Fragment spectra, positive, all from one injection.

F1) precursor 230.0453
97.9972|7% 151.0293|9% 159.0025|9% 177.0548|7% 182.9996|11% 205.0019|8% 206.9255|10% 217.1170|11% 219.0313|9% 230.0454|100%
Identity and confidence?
Tentative composition C7H13NNaO4S+. Another ion of the same compound would help confirm this. Observed at 1.5 min.

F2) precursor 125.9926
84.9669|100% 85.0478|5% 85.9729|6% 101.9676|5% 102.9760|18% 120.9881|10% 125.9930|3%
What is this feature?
Likely inorganic or metal-containing ion. Observed at 3.7 min.

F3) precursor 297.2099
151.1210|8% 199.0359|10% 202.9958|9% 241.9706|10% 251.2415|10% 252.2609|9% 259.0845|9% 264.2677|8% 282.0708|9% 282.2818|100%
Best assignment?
No confident match or formula. Observed at 5.6 min.

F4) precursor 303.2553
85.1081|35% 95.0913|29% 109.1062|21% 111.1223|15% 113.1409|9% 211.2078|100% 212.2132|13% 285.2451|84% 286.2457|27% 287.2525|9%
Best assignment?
Ion formula C17H35O4+; adduct and structure open. This scan alone may not settle the call. Some main peaks are unassigned, so the spectrum may be mixed. Observed at 6.3 min.

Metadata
Source: Homo sapiens
Mass spectrometer: impact
Preparation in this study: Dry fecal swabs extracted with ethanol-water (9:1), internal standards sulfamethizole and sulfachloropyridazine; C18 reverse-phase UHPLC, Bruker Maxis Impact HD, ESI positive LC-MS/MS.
Clinical group: healthy
Material: feces
Method: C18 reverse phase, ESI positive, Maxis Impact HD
Time: day 24
Extract: ethanol-water (9:1)
Data set: Malawi Legume Study
Tags: Stool, metabolomics
Repository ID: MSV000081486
